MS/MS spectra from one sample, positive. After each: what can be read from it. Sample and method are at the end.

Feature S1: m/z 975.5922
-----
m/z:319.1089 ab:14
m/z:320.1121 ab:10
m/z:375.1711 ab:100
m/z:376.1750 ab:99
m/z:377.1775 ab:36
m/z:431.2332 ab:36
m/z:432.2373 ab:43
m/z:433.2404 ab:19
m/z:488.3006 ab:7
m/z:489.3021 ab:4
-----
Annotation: Tentative composition C58H87O8P2+. The selected precursor is its M+2 isotope peak. Retention 688 s.

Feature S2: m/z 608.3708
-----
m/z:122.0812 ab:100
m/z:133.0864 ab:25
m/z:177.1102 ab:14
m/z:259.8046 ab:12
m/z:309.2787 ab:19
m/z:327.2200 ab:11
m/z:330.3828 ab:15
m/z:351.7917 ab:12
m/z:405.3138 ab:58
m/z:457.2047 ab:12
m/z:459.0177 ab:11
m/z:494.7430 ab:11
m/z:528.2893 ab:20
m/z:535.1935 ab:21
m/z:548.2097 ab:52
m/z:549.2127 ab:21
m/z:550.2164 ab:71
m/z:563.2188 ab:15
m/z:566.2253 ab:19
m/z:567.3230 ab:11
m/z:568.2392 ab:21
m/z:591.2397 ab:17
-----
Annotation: Low-mass fragments fit 133.0864 C6H13O3+, 122.0812 C4H12NO3+. Possible markers: 133.0864 (polyethylene glycol unit). Retention 705 s.

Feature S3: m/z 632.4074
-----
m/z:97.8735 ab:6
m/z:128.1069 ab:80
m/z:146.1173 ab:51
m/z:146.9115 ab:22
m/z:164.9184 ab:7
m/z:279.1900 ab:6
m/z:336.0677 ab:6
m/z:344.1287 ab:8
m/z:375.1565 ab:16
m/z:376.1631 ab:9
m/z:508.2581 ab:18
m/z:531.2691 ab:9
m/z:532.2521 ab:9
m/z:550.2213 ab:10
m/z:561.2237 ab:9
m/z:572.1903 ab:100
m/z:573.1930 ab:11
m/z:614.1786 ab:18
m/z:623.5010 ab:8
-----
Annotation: Low-mass fragments fit 146.1173 C7H16NO2+, 128.1069 C7H14NO+. Retention 720 s.

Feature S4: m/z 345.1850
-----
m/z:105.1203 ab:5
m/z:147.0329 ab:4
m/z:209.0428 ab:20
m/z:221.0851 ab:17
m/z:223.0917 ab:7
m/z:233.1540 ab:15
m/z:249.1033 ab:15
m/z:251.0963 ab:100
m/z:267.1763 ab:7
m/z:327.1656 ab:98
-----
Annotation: Tentative composition C24H25O2+. This scan alone may not settle the call. Some main peaks are unassigned, so the spectrum may be mixed. Retention 736 s.

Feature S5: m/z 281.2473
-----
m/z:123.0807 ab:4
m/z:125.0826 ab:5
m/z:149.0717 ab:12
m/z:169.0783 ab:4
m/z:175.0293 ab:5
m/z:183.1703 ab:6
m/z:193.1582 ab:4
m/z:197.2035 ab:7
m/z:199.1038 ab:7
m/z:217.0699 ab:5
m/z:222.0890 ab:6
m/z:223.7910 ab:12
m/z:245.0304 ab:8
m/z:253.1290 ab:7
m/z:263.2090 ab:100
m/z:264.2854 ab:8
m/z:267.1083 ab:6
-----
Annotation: Ion formula C18H33O2+; adduct and structure open. This scan alone may not settle the call. Some main peaks are unassigned, so the spectrum may be mixed. Retention 738 s.

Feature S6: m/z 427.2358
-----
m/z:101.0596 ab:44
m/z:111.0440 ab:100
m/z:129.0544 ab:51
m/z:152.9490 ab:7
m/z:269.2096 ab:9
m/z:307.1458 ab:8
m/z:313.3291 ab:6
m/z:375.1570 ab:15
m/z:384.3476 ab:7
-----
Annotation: Low-mass fragments fit 129.0544 C6H9O3+, 111.0440 C6H7O2+, 101.0596 C5H9O2+. Retention 740 s.

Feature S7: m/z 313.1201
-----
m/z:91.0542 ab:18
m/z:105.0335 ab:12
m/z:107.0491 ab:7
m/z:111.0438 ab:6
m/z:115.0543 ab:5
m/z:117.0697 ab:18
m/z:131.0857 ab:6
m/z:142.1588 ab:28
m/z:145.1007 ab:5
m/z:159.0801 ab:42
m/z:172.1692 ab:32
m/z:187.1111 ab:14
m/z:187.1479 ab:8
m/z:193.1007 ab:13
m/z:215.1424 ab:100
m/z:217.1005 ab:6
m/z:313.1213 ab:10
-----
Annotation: Mass differences fit H3PO4 to 215.1424. Low-mass fragments fit 145.1007 C11H13+, 131.0857 C10H11+, 117.0697 C9H9+, 115.0543 C9H7+, 111.0438 C6H7O2+, 107.0491 C7H7O+, 91.0542 C7H7+. Possible markers: 91.0542 (benzyl or tropylium). Retention 742 s.

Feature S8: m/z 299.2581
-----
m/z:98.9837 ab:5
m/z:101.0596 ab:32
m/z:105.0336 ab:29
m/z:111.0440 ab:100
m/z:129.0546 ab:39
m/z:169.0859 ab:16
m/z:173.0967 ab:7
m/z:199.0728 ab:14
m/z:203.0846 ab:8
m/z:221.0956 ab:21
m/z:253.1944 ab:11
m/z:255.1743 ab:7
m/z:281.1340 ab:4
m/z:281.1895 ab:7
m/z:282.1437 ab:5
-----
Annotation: Tentative composition C18H35O3+. Confidence 0.53. Retention 747 s.
Assigned peaks: m/z 101.0596 C5H9O2+; m/z 111.0440 C6H7O2+; m/z 129.0546 C6H9O3+

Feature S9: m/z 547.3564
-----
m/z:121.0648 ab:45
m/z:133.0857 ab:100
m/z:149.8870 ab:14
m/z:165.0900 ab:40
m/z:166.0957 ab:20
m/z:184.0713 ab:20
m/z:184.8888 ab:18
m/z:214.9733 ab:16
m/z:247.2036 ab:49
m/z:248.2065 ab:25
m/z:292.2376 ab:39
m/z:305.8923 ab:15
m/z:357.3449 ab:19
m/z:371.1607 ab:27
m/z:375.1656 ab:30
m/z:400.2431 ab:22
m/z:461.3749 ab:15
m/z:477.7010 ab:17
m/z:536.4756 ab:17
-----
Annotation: Low-mass fragments fit 133.0857 C6H13O3+, 121.0648 C8H9O+. Possible markers: 133.0857 (polyethylene glycol unit). Retention 750 s.

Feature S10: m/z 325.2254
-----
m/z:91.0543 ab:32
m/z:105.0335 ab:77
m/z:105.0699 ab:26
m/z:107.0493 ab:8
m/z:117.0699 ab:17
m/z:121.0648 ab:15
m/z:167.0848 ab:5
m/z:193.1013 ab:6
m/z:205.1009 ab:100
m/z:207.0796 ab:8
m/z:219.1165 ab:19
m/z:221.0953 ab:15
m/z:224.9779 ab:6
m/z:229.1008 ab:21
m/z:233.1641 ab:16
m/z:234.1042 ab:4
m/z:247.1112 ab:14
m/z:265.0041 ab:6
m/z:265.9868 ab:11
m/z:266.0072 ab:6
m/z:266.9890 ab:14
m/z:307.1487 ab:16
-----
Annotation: Low-mass fragments fit 121.0648 C8H9O+, 117.0699 C9H9+, 107.0493 C7H7O+, 105.0699 C8H9+, 91.0543 C7H7+. Possible markers: 91.0543 (benzyl or tropylium). Retention 753 s.

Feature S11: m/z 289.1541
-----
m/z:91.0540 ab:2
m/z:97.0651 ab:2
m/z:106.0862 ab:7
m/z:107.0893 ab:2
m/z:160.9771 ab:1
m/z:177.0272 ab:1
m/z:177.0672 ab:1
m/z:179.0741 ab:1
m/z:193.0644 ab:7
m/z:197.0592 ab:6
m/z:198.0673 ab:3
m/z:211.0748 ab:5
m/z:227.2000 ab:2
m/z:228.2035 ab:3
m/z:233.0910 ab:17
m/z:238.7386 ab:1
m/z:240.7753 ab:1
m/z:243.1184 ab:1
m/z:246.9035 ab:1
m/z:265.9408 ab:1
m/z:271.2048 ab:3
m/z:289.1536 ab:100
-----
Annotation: Tentative composition C12H27NaO4P+. Another ion of the same compound would help confirm this. Retention 754 s.

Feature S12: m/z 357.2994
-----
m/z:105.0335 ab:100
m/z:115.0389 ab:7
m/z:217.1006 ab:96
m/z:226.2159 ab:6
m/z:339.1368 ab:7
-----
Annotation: Tentative composition C21H41O4+. This scan alone may not settle the call. Confidence 0.69. Retention 756 s.
Assigned peaks: m/z 105.0335 C7H5O+; m/z 115.0389 C5H7O3+

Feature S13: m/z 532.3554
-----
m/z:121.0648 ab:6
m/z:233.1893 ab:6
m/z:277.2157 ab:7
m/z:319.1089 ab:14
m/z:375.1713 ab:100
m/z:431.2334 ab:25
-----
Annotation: Formula candidates: C31H51NO4P+ 0.78. Top candidate: [M+H]+ of C31H50NO4P. If C31H51NO4P+: assigned ions: 431.2334 C25H36O4P+, 375.1713 C21H28O4P+, 319.1089 C17H20O4P+, 233.1893 C16H25O+, 121.0648 C8H9O+. Retention 763 s.

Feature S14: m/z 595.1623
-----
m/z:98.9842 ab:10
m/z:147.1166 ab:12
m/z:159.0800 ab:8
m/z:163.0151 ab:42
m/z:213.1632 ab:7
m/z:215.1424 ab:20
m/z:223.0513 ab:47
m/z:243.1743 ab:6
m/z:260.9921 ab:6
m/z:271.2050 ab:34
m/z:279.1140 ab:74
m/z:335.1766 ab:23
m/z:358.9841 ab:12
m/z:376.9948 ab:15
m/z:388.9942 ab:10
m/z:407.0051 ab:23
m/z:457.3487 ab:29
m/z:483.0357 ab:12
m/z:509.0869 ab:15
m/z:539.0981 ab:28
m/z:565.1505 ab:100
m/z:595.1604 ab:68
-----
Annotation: Mass differences fit CH2O to 565.1505, C4H8 to 539.0981. Low-mass fragments fit 147.1166 C11H15+. Retention 778 s.

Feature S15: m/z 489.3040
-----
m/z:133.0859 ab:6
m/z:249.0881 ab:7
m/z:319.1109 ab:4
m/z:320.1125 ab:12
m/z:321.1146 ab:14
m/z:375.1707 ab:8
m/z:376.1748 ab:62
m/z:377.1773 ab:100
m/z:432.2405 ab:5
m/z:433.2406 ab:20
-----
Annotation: Tentative composition C29H44O4P+. The selected precursor is its M+2 isotope peak. Retention 782 s.

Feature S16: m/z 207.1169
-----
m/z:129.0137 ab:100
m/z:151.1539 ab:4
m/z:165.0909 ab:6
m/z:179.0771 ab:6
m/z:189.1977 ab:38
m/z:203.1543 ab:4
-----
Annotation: Ion formula C16H15+; adduct and structure open. This scan alone may not settle the call. Some main peaks are unassigned, so the spectrum may be mixed. Retention 788 s.

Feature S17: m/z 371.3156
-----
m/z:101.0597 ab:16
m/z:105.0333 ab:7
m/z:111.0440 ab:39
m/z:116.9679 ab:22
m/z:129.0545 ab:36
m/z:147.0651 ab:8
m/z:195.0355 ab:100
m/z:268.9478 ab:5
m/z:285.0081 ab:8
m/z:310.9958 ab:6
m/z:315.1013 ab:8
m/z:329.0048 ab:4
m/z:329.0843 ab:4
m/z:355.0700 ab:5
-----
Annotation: Ion formula C22H43O4+; adduct and structure open. Some main peaks are unassigned, so the spectrum may be mixed. Retention 789 s.

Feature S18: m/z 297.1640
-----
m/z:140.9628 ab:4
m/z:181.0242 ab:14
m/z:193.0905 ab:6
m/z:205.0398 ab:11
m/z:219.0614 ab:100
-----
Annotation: Ion formula C23H21+; adduct and structure open. This scan alone may not settle the call. Some main peaks are unassigned, so the spectrum may be mixed. Retention 795 s.

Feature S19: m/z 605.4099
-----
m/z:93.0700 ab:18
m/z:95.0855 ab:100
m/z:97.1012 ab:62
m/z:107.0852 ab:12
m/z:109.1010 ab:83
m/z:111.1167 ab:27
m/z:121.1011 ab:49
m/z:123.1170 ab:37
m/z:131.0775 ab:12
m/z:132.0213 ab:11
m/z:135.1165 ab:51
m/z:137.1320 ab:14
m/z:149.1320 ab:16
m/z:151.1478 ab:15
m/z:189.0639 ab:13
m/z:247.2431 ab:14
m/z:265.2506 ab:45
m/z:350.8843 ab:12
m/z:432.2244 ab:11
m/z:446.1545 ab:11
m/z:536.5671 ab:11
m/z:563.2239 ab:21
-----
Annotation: Low-mass fragments fit 151.1478 C11H19+, 149.1320 C11H17+, 137.1320 C10H17+, 135.1165 C10H15+, 123.1170 C9H15+, 121.1011 C9H13+, 111.1167 C8H15+, 109.1010 C8H13+, 107.0852 C8H11+, 97.1012 C7H13+, 95.0855 C7H11+, 93.0700 C7H9+. Retention 797 s.

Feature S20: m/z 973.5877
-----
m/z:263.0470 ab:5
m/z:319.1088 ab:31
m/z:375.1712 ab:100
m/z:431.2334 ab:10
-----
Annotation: Tentative composition C58H87O8P2+. Confidence 0.83. Retention 799 s.
Candidates for C29H43O4P [2M+H]+, with the chance of each: CC(C)(C)c1cc2c(c(C(C)(C)C)c1)OP(=O)(O)Oc1c(cc(C(C)(C)C)cc1C(C)(C)C)C2 0.30; none of these 0.70
Assigned peaks: m/z 263.0470 C13H12O4P+; m/z 319.1088 C17H20O4P+; m/z 375.1712 C21H28O4P+

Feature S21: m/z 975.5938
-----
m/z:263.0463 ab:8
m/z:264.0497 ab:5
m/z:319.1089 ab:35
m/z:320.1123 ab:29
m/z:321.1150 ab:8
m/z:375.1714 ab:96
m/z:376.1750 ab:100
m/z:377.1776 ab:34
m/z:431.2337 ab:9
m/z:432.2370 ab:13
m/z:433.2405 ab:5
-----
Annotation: Tentative composition C58H87O8P2+. The selected precursor is its M+2 isotope peak. Retention 805 s.

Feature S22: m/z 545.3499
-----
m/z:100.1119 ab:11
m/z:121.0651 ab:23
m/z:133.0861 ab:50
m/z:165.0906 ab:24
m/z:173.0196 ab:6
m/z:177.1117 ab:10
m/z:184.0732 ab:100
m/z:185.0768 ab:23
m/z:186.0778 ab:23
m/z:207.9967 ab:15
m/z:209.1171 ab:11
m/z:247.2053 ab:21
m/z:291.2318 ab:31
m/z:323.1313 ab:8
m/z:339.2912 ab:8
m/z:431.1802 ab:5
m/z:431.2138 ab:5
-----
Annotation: Low-mass fragments fit 133.0861 C6H13O3+, 121.0651 C8H9O+, 100.1119 C6H14N+. Possible markers: 133.0861 (polyethylene glycol unit). Retention 841 s.

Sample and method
Organism or sample type: Homo sapiens
Instrument: LTQ Orbitrap Velos
Study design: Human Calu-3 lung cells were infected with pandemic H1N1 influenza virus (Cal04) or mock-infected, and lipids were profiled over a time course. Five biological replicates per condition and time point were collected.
Sample metadata: extract: MPLEx chloroform/methanol, organic phase (lipids); time: 0 h; method: lipidomics LC-MS/MS, positive mode, C18 column, LTQ Orbitrap Velos; material: cultured lung cells, lipid extract; treatment: mock infection; strain: Calu-3
Title: Human Calu-3 cell lipidome response to H1N1
